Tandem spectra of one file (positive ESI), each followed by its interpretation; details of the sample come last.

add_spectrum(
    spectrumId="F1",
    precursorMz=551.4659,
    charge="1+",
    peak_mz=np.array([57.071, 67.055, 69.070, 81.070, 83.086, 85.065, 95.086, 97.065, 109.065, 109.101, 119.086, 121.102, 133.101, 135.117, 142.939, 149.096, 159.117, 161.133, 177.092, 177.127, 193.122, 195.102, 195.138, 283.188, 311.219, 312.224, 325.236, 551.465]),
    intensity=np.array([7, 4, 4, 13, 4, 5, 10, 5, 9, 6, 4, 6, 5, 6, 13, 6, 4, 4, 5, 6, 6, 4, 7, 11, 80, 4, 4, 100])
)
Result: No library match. Formula: undetermined. Fragments with one fitting formula: 109.101 C8H13+, 109.065 C7H9O+, 95.086 C7H11+, 81.070 C6H9+, 57.071 C4H9+. Observed at 421 s.

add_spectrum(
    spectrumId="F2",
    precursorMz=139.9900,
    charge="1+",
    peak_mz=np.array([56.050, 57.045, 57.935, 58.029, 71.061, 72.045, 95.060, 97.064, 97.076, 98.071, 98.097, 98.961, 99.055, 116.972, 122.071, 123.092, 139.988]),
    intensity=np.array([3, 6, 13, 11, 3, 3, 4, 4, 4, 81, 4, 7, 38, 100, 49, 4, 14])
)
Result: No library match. Formula: undetermined. Observed at 422 s.

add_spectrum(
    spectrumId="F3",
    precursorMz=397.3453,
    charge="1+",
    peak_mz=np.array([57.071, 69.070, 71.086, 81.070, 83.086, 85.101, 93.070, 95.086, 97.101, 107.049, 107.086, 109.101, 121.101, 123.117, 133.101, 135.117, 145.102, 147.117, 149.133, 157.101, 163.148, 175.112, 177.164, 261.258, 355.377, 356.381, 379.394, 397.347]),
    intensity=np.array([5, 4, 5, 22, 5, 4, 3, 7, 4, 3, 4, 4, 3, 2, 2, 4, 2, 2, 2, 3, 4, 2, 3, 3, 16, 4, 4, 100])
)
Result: Likely formula C28H44O ([M+H]+, ion C28H45O+). Likely class: Steroids and steroid derivatives. Observed at 422 s.
Chance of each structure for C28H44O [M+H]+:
0.10 campesta-3,5-dien-7-one, CC(C)C(C)CCC(C)C1CCC2C3C(=O)C=C4C=CCCC4(C)C3CCC12C
0.90 something else

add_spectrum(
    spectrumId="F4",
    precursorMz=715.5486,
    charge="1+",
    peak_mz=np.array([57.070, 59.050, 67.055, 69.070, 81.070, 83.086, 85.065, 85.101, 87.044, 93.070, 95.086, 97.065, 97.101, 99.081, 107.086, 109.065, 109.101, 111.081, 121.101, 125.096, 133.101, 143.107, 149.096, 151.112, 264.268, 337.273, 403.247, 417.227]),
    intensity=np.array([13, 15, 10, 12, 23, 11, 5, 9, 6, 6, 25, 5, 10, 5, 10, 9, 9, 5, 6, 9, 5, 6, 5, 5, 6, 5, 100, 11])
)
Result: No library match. Ranked ion formulas (unconfirmed): C44H75O7+, score 0.41. Fragments with one fitting formula: 95.086 C7H11+, 81.070 C6H9+, 69.070 C5H9+, 59.050 C3H7O+, 57.070 C4H9+. Observed at 423 s.

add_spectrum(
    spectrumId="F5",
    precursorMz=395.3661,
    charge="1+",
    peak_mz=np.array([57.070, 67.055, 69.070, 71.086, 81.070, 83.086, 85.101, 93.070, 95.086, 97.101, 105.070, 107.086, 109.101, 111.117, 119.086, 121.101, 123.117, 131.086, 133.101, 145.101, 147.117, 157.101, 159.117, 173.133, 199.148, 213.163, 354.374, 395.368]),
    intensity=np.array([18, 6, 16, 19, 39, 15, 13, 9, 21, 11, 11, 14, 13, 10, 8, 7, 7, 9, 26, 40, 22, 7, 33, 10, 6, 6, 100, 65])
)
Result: Likely formula C29H50O2 ([M+H-2H2O]+, ion C29H47+). A better scan would help confirm this. Observed at 423 s.

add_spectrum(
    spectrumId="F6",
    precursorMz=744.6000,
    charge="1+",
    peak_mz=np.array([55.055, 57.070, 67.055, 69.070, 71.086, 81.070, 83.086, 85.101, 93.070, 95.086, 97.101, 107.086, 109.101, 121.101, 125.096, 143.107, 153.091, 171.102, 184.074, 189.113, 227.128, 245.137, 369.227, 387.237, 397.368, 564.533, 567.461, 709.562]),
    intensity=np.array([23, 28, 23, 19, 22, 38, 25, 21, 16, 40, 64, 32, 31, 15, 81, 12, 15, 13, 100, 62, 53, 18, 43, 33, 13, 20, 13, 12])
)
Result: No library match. Formula: undetermined. Mass differences fit H2O + NH3 to 709.562. Fragments with one fitting formula: 109.101 C8H13+, 107.086 C8H11+, 97.101 C7H13+, 95.086 C7H11+, 81.070 C6H9+. Observed at 424 s.

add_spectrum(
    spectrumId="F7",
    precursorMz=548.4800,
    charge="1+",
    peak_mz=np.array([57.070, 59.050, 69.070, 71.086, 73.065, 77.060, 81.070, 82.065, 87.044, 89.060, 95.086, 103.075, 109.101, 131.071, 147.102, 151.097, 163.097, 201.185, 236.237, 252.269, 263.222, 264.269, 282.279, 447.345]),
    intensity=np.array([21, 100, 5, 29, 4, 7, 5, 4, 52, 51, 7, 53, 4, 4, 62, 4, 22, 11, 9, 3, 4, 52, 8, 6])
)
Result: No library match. Ranked ion formulas (unconfirmed): C31H67NO4P+, score 0.10. Fragments with one fitting formula: 89.060 C4H9O2+, 87.044 C4H7O2+, 71.086 C5H11+, 59.050 C3H7O+, 57.070 C4H9+. Often a marker: 89.060 (polyethylene glycol unit); isomers are possible. Observed at 424 s.

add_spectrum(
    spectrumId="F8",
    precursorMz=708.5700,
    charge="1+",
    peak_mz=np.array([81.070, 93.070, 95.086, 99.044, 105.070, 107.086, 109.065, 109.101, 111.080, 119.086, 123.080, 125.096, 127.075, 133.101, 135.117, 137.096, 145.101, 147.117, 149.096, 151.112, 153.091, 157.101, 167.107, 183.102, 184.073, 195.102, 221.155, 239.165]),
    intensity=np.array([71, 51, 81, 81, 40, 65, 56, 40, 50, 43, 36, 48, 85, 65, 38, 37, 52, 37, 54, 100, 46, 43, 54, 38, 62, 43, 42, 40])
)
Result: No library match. Ranked ion formulas (unconfirmed): C42H79NO5P+, score 0.24. Fragments with one fitting formula: 151.112 C10H15O+, 107.086 C8H11+, 99.044 C5H7O2+, 95.086 C7H11+, 81.070 C6H9+. Observed at 425 s.

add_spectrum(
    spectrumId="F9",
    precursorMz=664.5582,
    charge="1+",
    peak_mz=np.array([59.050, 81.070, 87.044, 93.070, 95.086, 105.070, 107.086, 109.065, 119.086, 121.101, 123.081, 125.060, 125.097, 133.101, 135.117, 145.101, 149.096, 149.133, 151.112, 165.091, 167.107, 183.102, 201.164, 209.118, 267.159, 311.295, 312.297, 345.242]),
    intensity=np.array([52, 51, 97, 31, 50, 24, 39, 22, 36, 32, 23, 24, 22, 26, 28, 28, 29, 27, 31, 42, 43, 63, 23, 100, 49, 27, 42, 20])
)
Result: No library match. Formula: undetermined. Fragments with one fitting formula: 107.086 C8H11+, 95.086 C7H11+, 87.044 C4H7O2+, 81.070 C6H9+, 59.050 C3H7O+. Observed at 426 s.

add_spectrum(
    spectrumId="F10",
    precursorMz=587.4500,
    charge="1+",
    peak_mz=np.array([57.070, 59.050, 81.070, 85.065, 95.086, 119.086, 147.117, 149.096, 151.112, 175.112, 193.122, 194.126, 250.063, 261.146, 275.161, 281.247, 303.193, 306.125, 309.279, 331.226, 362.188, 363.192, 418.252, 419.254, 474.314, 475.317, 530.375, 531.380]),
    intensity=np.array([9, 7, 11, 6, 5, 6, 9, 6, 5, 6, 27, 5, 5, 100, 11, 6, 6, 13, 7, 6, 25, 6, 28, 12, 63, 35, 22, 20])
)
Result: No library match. Formula: undetermined. Fragments with one fitting formula: 147.117 C11H15+, 119.086 C9H11+, 81.070 C6H9+, 59.050 C3H7O+, 57.070 C4H9+. Observed at 426 s.

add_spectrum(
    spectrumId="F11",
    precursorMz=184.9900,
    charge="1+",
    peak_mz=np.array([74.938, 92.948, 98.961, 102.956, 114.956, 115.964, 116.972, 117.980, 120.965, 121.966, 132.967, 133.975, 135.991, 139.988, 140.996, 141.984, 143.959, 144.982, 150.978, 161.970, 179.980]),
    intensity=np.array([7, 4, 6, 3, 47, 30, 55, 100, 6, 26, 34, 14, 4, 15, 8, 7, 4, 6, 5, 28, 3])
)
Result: Likely inorganic or metal-containing ion. Observed at 427 s.

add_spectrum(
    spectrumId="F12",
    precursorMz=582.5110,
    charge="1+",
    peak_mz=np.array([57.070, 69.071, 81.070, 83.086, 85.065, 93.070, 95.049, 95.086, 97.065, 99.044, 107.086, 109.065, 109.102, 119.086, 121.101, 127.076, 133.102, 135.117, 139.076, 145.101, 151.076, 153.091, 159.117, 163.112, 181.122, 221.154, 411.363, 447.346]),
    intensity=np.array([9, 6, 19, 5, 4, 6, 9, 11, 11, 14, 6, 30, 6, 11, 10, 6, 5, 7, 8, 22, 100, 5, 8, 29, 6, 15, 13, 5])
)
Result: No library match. Ranked ion formulas (unconfirmed): C35H68NO5+, score 0.62. Top candidate: [M+NH4]+ of C35H64O5. Fragments with one fitting formula: 163.112 C11H15O+, 145.101 C11H13+, 99.044 C5H7O2+, 97.065 C6H9O+, 81.070 C6H9+. Observed at 427 s.

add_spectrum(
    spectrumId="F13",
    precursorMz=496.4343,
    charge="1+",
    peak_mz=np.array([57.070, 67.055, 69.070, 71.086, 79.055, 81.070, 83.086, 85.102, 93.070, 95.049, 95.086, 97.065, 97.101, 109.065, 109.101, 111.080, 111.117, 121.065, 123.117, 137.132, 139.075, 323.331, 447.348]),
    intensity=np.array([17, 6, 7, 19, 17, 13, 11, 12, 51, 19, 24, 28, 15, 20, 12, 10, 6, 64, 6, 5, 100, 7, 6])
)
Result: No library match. Ranked ion formulas (unconfirmed): C30H58NO4+, score 0.57. Fragments with one fitting formula: 97.065 C6H9O+, 95.086 C7H11+, 93.070 C7H9+, 71.086 C5H11+, 57.070 C4H9+. Observed at 427 s.

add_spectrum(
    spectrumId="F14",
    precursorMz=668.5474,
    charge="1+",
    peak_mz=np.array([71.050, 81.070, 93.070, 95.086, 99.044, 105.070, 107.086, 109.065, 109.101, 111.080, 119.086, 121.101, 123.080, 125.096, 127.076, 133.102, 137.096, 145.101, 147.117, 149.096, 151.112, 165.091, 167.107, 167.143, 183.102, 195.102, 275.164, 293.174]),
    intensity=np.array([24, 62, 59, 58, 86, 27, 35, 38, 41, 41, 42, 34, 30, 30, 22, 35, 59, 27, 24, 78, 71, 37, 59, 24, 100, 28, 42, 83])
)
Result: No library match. Ranked ion formulas (unconfirmed): C39H74NO7+, score 0.59. Fragments with one fitting formula: 149.096 C10H13O+, 119.086 C9H11+, 95.086 C7H11+, 93.070 C7H9+, 81.070 C6H9+. Observed at 428 s.

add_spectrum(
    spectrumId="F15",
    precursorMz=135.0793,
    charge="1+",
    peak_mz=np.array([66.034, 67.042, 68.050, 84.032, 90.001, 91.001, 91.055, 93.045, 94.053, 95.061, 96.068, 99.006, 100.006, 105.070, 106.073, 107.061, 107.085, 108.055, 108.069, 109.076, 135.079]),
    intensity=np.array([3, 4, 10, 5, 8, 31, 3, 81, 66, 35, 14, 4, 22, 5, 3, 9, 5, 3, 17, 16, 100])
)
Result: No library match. Formula: undetermined. Mass differences fit HCN to 108.069. Fragments with one fitting formula: 107.085 C8H11+, 107.061 C6H7N2+, 95.061 C5H7N2+, 93.045 C5H5N2+, 68.050 C4H6N+. Observed at 428 s.

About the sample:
Sample origin: Homo sapiens
MS platform: Q Exactive
Preparation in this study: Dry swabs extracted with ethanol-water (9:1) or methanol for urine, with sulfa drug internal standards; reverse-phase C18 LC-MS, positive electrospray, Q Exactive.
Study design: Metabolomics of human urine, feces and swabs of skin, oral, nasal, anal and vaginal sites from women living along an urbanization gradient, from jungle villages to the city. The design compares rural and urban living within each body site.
This injection: clinical group: healthy; method: C18 positive ESI, Q Exactive; material: oral cavity; extract: ethanol-water (9:1)
Title: Amerindians UrbanizationGradient
